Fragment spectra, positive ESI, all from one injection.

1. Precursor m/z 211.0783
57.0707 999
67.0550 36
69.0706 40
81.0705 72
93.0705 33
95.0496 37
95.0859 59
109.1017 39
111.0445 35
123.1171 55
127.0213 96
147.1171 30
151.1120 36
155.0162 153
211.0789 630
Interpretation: Best ion formula, uncertain: C11H15O2S+. Confidence 0.51. It comes off at 157 s.
Annotated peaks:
211.0789: C11H15O2S+ (precursor)
155.0162: C7H7O2S+ loss of C4H8
127.0213: C6H7OS+ loss of C5H8O
123.1171: C9H15+ loss of C2O2S
95.0859: C7H11+
81.0705: C6H9+
69.0706: C5H9+
57.0707: C4H9+

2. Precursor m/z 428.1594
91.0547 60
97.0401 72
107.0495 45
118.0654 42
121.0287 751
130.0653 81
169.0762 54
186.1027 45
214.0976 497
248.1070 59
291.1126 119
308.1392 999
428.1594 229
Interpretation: Likely formula C25H21N3O4 ([M+H]+, ion C25H22N3O4+). Confidence 0.82. It comes off at 157 s.
Annotated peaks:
428.1594: C25H22N3O4+ (precursor)
248.1070: C17H14NO+
214.0976: C12H12N3O+
186.1027: C11H12N3+
169.0762: C11H9N2+
130.0653: C9H8N+
121.0287: C7H5O2+
118.0654: C8H8N+
107.0495: C7H7O+
97.0401: C4H5N2O+
91.0547: C7H7+

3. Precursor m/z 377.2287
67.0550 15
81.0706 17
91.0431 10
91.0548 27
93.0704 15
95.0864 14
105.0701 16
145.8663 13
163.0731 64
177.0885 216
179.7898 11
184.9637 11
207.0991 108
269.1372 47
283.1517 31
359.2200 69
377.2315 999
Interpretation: Best ion formula, uncertain: C20H34NaO5+. This scan alone may not settle the call. Confidence 0.83. It comes off at 158 s.
Annotated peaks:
377.2315: C20H34NaO5+ (precursor)
359.2200: C20H32NaO4+ loss of H2O
283.1517: C13H24NaO5+ loss of C7H10
269.1372: C12H22NaO5+
207.0991: C10H16NaO3+
177.0885: C9H14NaO2+
163.0731: C8H12NaO2+
105.0701: C8H9+
95.0864: C7H11+
93.0704: C7H9+
91.0548: C7H7+
81.0706: C6H9+
67.0550: C5H7+
Structure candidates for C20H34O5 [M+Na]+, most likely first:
dinoprost, CCCCCC(O)C=CC1C(O)CC(O)C1CC=CCCCC(=O)O 0.08
6-beta-Prostaglandin I1, CCCCCC(O)C=CC1C(O)CC2OC(CCCCC(=O)O)CC21 0.03
none of these 0.89

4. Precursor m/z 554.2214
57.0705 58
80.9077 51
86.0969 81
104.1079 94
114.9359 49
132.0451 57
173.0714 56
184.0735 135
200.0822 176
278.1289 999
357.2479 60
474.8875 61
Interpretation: Fragments with one fitting formula: 104.1079 C5H14NO+, 86.0969 C5H12N+, 57.0705 C4H9+. No formula scored well. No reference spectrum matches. It comes off at 159 s.

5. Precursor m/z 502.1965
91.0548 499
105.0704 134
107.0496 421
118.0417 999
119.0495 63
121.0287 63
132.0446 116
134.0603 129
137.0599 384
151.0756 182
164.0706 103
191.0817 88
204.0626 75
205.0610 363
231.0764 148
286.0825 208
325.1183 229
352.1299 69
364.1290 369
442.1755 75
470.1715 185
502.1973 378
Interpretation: Best ion formula, uncertain: C28H28N3O6+. Confidence 0.69. It comes off at 159 s.
Annotated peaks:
502.1973: C28H28N3O6+ (precursor)
470.1715: C27H24N3O5+ loss of CH4O
352.1299: C19H18N3O4+
325.1183: C18H17N2O4+
286.0825: C14H12N3O4+
231.0764: C12H11N2O3+
205.0610: C10H9N2O3+
204.0626: C6H10N3O5+
191.0817: C10H11N2O2+
164.0706: C9H10NO2+
151.0756: C9H11O2+
137.0599: C8H9O2+
134.0603: C8H8NO+
132.0446: C8H6NO+
121.0287: C7H5O2+
119.0495: C8H7O+
118.0417: C8H6O+•
107.0496: C7H7O+
105.0704: C8H9+
91.0548: C7H7+

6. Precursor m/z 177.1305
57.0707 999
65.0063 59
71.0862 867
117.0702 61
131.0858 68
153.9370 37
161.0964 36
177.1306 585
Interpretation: Likely formula C9H20OS ([M+H]+, ion C9H21OS+). Confidence 0.90. It comes off at 160 s.
Annotated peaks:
177.1306: C9H21OS+ (precursor)
71.0862: C5H11+
65.0063: CH5OS+
57.0707: C4H9+

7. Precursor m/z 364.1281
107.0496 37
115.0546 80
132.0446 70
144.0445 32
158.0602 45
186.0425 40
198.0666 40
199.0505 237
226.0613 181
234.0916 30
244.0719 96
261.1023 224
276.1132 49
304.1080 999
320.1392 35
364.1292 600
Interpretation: Likely formula C20H17N3O4 ([M+H]+, ion C20H18N3O4+). This scan alone may not settle the call. Confidence 0.72. It comes off at 160 s.
Annotated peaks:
364.1292: C20H18N3O4+ (precursor)
304.1080: C18H14N3O2+ loss of C2H4O2
276.1132: C17H14N3O+ loss of C3H4O3
261.1023: C17H13N2O+
244.0719: C12H10N3O3+
226.0613: C12H8N3O2+
199.0505: C11H7N2O2+
158.0602: C10H8NO+
132.0446: C8H6NO+
115.0546: C9H7+

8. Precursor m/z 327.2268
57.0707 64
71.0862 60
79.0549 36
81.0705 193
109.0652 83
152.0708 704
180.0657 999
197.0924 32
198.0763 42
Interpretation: Likely formula C17H27NO4 ([M+NH4]+, ion C17H31N2O4+). Some main peaks are unassigned, so the spectrum may be mixed. It comes off at 160 s.

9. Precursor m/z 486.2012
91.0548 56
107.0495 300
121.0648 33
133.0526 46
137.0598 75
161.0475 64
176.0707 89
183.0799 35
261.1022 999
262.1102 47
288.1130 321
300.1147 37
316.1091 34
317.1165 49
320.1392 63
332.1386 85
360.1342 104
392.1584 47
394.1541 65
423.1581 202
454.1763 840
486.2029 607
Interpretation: Best ion formula, uncertain: C28H28N3O5+. Confidence 0.69. It comes off at 160 s.
Annotated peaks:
486.2029: C28H28N3O5+ (precursor)
454.1763: C27H24N3O4+ loss of CH4O
423.1581: C26H21N3O3+•
360.1342: C21H18N3O3+
320.1392: C19H18N3O2+
288.1130: C18H14N3O+
261.1022: C17H13N2O+
176.0707: C10H10NO2+
137.0598: C8H9O2+
107.0495: C7H7O+
91.0548: C7H7+
Structure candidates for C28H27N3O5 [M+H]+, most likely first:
COC(c1ccc(O)cc1)C1(OC)N=C2C(Cc3ccccc3)=NC(c3ccc(O)cc3)=CN2C1O (in silico) 0.14
none of these 0.86

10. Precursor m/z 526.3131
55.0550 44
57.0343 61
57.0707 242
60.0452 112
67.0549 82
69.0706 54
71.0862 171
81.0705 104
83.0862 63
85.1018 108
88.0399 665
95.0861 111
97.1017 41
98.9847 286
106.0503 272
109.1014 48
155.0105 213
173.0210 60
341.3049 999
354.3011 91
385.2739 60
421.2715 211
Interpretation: Composition C24H49NO9P+; not identified further. Confidence 1.00. It comes off at 163 s.
Annotated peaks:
421.2715: C21H42O6P+
385.2739: C18H42O6P+
354.3011: C21H40NO3+
173.0210: C3H10O6P+
155.0105: C3H8O5P+
109.1014: C8H13+
106.0503: C3H8NO3+
98.9847: H4O4P+
97.1017: C7H13+
95.0861: C7H11+
88.0399: C3H6NO2+
85.1018: C6H13+
83.0862: C6H11+
81.0705: C6H9+
71.0862: C5H11+
69.0706: C5H9+
67.0549: C5H7+
60.0452: C2H6NO+
57.0707: C4H9+
57.0343: C3H5O+
55.0550: C4H7+

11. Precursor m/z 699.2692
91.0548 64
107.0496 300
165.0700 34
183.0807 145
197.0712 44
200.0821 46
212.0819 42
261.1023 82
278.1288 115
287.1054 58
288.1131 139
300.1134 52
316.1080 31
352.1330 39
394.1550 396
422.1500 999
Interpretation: Fragments with one fitting formula: 107.0496 C7H7O+, 91.0548 C7H7+. No formula scored well. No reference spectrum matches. It comes off at 164 s.

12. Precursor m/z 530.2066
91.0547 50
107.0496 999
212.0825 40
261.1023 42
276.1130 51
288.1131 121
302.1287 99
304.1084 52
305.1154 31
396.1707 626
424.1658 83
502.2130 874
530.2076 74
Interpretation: Fragments with one fitting formula: 107.0496 C7H7O+, 91.0547 C7H7+. No formula scored well. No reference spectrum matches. It comes off at 165 s.

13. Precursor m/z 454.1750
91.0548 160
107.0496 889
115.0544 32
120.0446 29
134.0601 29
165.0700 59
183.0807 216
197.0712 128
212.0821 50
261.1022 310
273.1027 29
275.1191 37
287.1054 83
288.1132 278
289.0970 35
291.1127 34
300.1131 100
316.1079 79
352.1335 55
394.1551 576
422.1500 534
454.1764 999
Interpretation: Likely formula C27H23N3O4 ([M+H]+, ion C27H24N3O4+). Confidence 0.82. It comes off at 166 s.
Annotated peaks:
454.1764: C27H24N3O4+ (precursor)
422.1500: C26H20N3O3+ loss of CH4O
394.1551: C25H20N3O2+ loss of C2H4O2
352.1335: C24H18NO2+
316.1079: C19H14N3O2+
300.1131: C19H14N3O+
288.1132: C18H14N3O+
275.1191: C18H15N2O+
261.1022: C17H13N2O+
212.0821: C12H10N3O+
197.0712: C12H9N2O+
183.0807: C13H11O+
165.0700: C13H9+
107.0496: C7H7O+
91.0548: C7H7+
Structure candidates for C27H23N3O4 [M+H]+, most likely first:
COC1(Cc2ccc(O)cc2)N=C2C(Cc3ccccc3)=NC(c3ccc(O)cc3)=CN2C1=O (in silico) 0.20
none of these 0.80

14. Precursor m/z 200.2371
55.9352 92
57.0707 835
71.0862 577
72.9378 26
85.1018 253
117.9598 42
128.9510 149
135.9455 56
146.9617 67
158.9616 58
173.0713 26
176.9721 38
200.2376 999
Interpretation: Composition C13H30N+; not identified further. Class: Organonitrogen compounds. This scan alone may not settle the call. Confidence 0.96. It comes off at 166 s.
Annotated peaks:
200.2376: C13H30N+ (precursor)
85.1018: C6H13+
71.0862: C5H11+
57.0707: C4H9+

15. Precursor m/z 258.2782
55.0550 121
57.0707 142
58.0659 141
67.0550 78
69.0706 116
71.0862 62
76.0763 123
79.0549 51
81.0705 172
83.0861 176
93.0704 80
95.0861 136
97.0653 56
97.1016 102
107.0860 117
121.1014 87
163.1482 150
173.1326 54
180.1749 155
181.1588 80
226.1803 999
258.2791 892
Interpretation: Composition C16H36NO+; not identified further. This scan alone may not settle the call. It comes off at 166 s.

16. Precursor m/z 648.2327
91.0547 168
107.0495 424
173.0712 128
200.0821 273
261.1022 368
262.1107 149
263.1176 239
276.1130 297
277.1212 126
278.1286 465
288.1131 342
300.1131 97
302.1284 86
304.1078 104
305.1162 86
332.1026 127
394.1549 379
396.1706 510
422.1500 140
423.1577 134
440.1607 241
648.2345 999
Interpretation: Fragments with one fitting formula: 107.0495 C7H7O+, 91.0547 C7H7+. Often a marker: 91.0547 (benzyl or tropylium); isomers are possible. No formula scored well. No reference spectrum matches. It comes off at 167 s.

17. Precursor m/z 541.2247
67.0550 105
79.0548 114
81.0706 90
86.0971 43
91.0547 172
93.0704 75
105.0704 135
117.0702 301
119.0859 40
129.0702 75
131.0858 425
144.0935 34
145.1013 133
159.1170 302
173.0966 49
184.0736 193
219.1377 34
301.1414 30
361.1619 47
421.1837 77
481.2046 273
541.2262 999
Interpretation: Fragments with one fitting formula: 159.1170 C12H15+, 145.1013 C11H13+, 131.0858 C10H11+, 129.0702 C10H9+, 119.0859 C9H11+, 117.0702 C9H9+, 105.0704 C8H9+, 93.0704 C7H9+, 91.0547 C7H7+, 86.0971 C5H12N+, 81.0706 C6H9+, 79.0548 C6H7+, 67.0550 C5H7+. Often a marker: 91.0547 (benzyl or tropylium); isomers are possible. No formula scored well. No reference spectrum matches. It comes off at 167 s.

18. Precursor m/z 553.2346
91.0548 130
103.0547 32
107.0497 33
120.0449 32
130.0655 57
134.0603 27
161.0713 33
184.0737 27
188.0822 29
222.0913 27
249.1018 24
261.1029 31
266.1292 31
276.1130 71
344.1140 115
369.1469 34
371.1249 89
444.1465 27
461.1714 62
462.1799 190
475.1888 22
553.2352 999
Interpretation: Likely formula C34H28N6O2 ([M+H]+, ion C34H29N6O2+). Confidence 0.71. It comes off at 167 s.
Annotated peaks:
553.2352: C34H29N6O2+ (precursor)
475.1888: C28H23N6O2+ loss of C6H6
462.1799: C27H22N6O2+•
444.1465: C27H18N5O2+
369.1469: C21H17N6O+
276.1130: C15H12N6+•
266.1292: C16H16N3O+
261.1029: C17H13N2O+
249.1018: C14H11N5+•
188.0822: C10H10N3O+
161.0713: C9H9N2O+
134.0603: C8H8NO+
130.0655: C9H8N+
120.0449: C7H6NO+
107.0497: C7H7O+
103.0547: C8H7+
91.0548: C7H7+

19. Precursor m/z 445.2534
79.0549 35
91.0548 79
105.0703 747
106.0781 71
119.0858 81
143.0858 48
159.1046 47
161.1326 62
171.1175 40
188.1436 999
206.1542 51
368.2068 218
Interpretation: Fragments with one fitting formula: 161.1326 C12H17+, 119.0858 C9H11+, 105.0703 C8H9+, 91.0548 C7H7+. Ranked ion formulas (unconfirmed): C21H37N2O8+ (score 0.40, explains 100%). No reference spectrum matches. It comes off at 168 s.

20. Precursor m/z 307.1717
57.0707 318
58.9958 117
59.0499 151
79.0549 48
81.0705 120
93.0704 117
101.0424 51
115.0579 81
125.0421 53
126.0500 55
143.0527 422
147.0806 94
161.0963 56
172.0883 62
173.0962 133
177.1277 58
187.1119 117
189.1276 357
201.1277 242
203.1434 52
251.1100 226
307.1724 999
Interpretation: Precursor loses C4H8 to 251.1100. Ranked ion formulas (unconfirmed): C18H27O2S+ (score 0.88, explains 100%). If C18H27O2S+: assigned ions: 251.1100 C14H19O2S+, 203.1434 C14H19O+, 201.1277 C14H17O+, 189.1276 C13H17O+, 187.1119 C13H15O+, 177.1277 C12H17O+, 173.0962 C12H13O+, 161.0963 C11H13O+, 147.0806 C10H11O+, 143.0527 C7H11OS+, 125.0421 C7H9S+, 115.0579 C6H11S+, 101.0424 C5H9S+, 93.0704 C7H9+, 81.0705 C6H9+, 79.0549 C6H7+, 59.0499 C3H7O+, 58.9958 C2H3S+, 57.0707 C4H9+. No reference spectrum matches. It comes off at 169 s.

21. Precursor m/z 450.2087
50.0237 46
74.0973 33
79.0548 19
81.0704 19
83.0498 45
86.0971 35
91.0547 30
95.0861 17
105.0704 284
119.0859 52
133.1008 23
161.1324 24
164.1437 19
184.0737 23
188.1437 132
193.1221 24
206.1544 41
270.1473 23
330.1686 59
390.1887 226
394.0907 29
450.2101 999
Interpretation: Precursor loses C2H4O2 to 390.1887. Fragments with one fitting formula: 164.1437 C11H18N+, 119.0859 C9H11+, 105.0704 C8H9+, 95.0861 C7H11+, 91.0547 C7H7+, 86.0971 C5H12N+, 83.0498 C5H7O+, 81.0704 C6H9+, 79.0548 C6H7+, 74.0973 C4H12N+. No formula scored well. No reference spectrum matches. It comes off at 169 s.

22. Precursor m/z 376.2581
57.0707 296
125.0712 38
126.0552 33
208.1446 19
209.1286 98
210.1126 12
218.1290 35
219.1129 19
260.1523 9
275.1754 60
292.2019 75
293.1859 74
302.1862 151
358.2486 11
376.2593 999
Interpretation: [M+H]+ of C21H33N3O3, probably CC(C)(C)C(=O)Nc1cc(NC(=O)C(C)(C)C)cc(NC(=O)C(C)(C)C)c1. Confidence 0.75. It comes off at 169 s.
Annotated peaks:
376.2593: C21H34N3O3+ (precursor)
302.1862: C17H24N3O2+ loss of C4H10O
293.1859: C16H25N2O3+ loss of C5H9N
292.2019: C16H26N3O2+ (piece *Nc1cc(NC(=O)C(C)(C)C)cc(NC(=O)C(C)(C)C)c1)
275.1754: C16H23N2O2+ (piece *c1cc(NC(=O)C(C)(C)C)cc(NC(=O)C(C)(C)C)c1)
219.1129: C12H15N2O2+
218.1290: C12H16N3O+
210.1126: C11H16NO3+
209.1286: C11H17N2O2+
208.1446: C11H18N3O+
126.0552: C6H8NO2+
125.0712: C6H9N2O+
57.0707: C4H9+ (piece *C(C)(C)C)
Structure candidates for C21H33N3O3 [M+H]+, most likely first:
CC(C)(C)C(=O)Nc1cc(NC(=O)C(C)(C)C)cc(NC(=O)C(C)(C)C)c1 0.75
none of these 0.25

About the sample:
Source: Mus musculus
Mass spectrometer: Q Exactive Plus
This injection: health: healthy; latitude and longitude as deposited: 35.19 N, 97.44 W; extract: methanol-water then dichloromethane-methanol; material: lung tissue; method: C8 reverse phase, positive polarity, ddMS2, Q Exactive Plus; treatment: uninfected control
Project: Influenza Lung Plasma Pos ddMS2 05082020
